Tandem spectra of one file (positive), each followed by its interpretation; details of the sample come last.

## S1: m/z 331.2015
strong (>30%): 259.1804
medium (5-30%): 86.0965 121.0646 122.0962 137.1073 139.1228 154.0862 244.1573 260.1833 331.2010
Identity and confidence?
Tentative composition C19H27N2O3+. (p = 0.64). Retention 2.2 min.
Peaks:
86.0965: C5H12N+
121.0646: C8H9O+
122.0962: C8H12N+
137.1073: C8H13N2+
139.1228: C8H15N2+
154.0862: C8H12NO2+
244.1573: C15H20N2O+•
259.1804: C16H23N2O+
331.2010: C19H27N2O3+ precursor

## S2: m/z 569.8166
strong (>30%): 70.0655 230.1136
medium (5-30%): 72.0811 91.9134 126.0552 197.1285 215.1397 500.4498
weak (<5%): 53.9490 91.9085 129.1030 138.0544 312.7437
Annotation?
Fragments with one fitting formula: 126.0552 C6H8NO2+, 72.0811 C4H10N+, 70.0655 C4H8N+. Often a marker: 70.0655 (proline immonium); isomers are possible. Retention 2.2 min.

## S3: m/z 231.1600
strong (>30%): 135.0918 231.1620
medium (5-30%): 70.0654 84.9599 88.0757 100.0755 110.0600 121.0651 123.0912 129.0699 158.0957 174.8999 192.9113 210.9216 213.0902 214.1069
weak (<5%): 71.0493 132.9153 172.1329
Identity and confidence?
Fragments with one fitting formula: 158.0957 C11H12N+, 135.0918 C8H11N2+, 123.0912 C7H11N2+, 70.0654 C4H8N+. Ranked ion formulas (unconfirmed): C13H19N4+ (32% of fragment height). Retention 2.2 min.

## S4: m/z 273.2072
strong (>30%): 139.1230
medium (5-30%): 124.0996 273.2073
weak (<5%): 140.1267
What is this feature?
Ion C16H25N4+, likely [M+H]+ of C16H24N4; structure open. (p = 0.82). Retention 2.2 min.
Peaks:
139.1230: C8H15N2+
273.2073: C16H25N4+ precursor
Candidates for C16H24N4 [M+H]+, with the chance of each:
3-(4-cyclopropylpiperazin-1-yl)-2-phenylpropanimidamide, N=C(N)C(CN1CCN(C2CC2)CC1)c1ccccc1, p=0.13
N=C(N)C(CN1CCN2CCCC2C1)c1ccccc1, p=0.12
other, p=0.75

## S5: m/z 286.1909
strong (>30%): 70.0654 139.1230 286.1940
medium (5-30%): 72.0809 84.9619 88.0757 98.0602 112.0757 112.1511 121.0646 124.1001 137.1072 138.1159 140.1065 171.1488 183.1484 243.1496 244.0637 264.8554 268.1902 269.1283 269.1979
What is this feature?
Ion C17H24N3O+, likely [M+H]+ of C17H23N3O; structure open. (p = 0.81). Retention 2.2 min.
Peaks:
70.0654: C4H8N+
72.0809: C4H10N+
88.0757: C4H10NO+
98.0602: C5H8NO+
112.0757: C6H10NO+
121.0646: C8H9O+
137.1072: C8H13N2+
139.1230: C8H15N2+
140.1065: C8H14NO+
171.1488: C9H19N2O+
183.1484: C10H19N2O+
243.1496: C15H19N2O+
286.1940: C17H24N3O+ precursor

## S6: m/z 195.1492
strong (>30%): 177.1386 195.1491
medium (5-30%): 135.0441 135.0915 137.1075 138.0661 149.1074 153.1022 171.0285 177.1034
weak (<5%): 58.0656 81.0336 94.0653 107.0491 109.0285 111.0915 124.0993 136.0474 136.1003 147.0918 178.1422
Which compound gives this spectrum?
Tentative composition C11H19N2O+. (p = 0.84). Retention 2.2 min.
Peaks:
58.0656: C3H8N+
81.0336: C5H5O+
94.0653: C6H8N+
107.0491: C7H7O+
111.0915: C6H11N2+
135.0915: C8H11N2+
137.1075: C8H13N2+
147.0918: C9H11N2+
149.1074: C9H13N2+
153.1022: C8H13N2O+
177.1386: C11H17N2+
195.1491: C11H19N2O+ precursor

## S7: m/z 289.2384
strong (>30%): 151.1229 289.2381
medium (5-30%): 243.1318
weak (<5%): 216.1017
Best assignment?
Fragments with one fitting formula: 151.1229 C9H15N2+. Ranked ion formulas (unconfirmed): C17H29N4+ (44% of fragment height). Retention 2.3 min.

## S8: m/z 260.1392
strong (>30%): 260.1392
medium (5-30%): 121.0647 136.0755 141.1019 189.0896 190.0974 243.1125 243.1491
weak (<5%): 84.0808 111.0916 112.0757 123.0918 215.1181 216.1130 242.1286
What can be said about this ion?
Ion C14H18N3O2+, likely [M+H]+ of C14H17N3O2; structure open. (p = 0.84). Retention 2.4 min.
Peaks:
84.0808: C5H10N+
111.0916: C6H11N2+
112.0757: C6H10NO+
121.0647: C8H9O+
123.0918: C7H11N2+
136.0755: C8H10NO+
141.1019: C7H13N2O+
189.0896: C10H11N3O+•
190.0974: C10H12N3O+
215.1181: C13H15N2O+
216.1130: C12H14N3O+
242.1286: C14H16N3O+
243.1125: C14H15N2O2+
260.1392: C14H18N3O2+ precursor

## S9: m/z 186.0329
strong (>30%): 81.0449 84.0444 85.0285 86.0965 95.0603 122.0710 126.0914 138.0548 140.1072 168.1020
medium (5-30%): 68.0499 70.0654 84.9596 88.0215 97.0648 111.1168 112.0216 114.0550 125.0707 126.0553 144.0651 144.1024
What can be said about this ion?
Tentative composition C6H8N3O2S+. (p = 0.63). Retention 2.4 min.
Peaks:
68.0499: C4H6N+
70.0654: C4H8N+
81.0449: C4H5N2+
84.0444: C4H6NO+
85.0285: C4H5O2+
88.0215: C3H6NS+
95.0603: C5H7N2+
112.0216: C5H6NS+
114.0550: C5H8NO2+
122.0710: C6H8N3+
126.0553: C6H8NO2+

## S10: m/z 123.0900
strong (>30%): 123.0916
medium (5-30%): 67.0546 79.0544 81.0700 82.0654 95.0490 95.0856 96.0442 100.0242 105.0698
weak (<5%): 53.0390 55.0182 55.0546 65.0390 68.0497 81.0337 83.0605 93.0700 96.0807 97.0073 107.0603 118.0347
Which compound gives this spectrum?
Fragments with one fitting formula: 107.0603 C6H7N2+, 96.0807 C6H10N+, 95.0856 C7H11+, 93.0700 C7H9+, 83.0605 C4H7N2+, 82.0654 C5H8N+, 81.0700 C6H9+, 79.0544 C6H7+, 68.0497 C4H6N+, 55.0546 C4H7+. Retention 2.4 min.

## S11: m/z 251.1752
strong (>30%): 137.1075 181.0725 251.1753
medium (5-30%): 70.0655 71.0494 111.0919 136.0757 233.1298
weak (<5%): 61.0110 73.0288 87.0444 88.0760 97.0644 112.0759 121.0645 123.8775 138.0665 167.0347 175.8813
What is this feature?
Tentative composition C14H23N2O2+. (p = 0.81). Retention 2.4 min.
Peaks:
70.0655: C4H8N+
71.0494: C4H7O+
73.0288: C3H5O2+
87.0444: C4H7O2+
88.0760: C4H10NO+
97.0644: C6H9O+
111.0919: C6H11N2+
112.0759: C6H10NO+
121.0645: C8H9O+
136.0757: C8H10NO+
137.1075: C8H13N2+
251.1753: C14H23N2O2+ precursor

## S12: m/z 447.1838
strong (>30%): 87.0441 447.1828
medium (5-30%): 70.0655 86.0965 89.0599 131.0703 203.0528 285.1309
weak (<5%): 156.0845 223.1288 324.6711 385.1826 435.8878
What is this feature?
Losses from the precursor: C6H10O5 to 285.1309. Fragments with one fitting formula: 131.0703 C6H11O3+, 89.0599 C4H9O2+, 87.0441 C4H7O2+, 86.0965 C5H12N+, 70.0655 C4H8N+. Often a marker: 89.0599 (polyethylene glycol unit), 70.0655 (proline immonium); isomers are possible. Retention 2.5 min.

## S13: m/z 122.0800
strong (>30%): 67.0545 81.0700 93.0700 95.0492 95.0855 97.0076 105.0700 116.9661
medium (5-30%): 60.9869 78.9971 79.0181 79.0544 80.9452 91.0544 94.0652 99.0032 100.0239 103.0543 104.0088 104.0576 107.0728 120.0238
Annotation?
No annotation. Retention 2.5 min.

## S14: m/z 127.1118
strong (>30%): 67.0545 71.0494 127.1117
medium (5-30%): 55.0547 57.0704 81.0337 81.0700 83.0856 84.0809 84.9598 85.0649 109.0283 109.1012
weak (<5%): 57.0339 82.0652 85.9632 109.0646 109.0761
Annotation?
Losses from the precursor: H2O to 109.1012, C3H6 to 85.0649, C2H6O to 81.0700, C4H8 to 71.0494. Fragments with one fitting formula: 109.1012 C8H13+, 85.0649 C5H9O+, 84.0809 C5H10N+, 83.0856 C6H11+, 81.0700 C6H9+, 71.0494 C4H7O+, 67.0545 C5H7+, 57.0704 C4H9+, 55.0547 C4H7+. Retention 2.6 min.

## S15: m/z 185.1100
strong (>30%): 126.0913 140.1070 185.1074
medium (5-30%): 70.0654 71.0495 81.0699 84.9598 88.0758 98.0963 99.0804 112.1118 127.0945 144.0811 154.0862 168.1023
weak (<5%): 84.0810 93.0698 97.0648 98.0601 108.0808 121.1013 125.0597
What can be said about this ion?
Fragments with one fitting formula: 121.1013 C9H13+, 112.1118 C7H14N+, 108.0808 C7H10N+, 98.0963 C6H12N+, 93.0698 C7H9+, 84.0810 C5H10N+, 81.0699 C6H9+, 70.0654 C4H8N+. Often a marker: 70.0654 (proline immonium); isomers are possible. Retention 2.6 min.

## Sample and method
Organism: Homo sapiens
Mass spectrometer: Q Exactive
Sample metadata: material: saliva; extract: 80% methanol; time: 19:00 h
Data set: SEED - Saliva Dataset
Accession: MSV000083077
